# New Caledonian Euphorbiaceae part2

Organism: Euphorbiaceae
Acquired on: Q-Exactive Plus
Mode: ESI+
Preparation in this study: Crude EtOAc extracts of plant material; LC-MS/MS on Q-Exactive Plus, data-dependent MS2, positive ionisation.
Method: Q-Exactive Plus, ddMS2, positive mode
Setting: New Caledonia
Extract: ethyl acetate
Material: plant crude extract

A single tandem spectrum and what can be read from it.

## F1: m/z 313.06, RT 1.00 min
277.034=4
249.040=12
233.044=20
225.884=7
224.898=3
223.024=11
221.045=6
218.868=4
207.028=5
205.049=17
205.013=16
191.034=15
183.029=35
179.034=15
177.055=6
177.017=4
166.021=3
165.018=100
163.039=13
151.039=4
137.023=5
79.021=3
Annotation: Low-mass fragments fit 165.018 C8H5O4+. No confident formula. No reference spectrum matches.
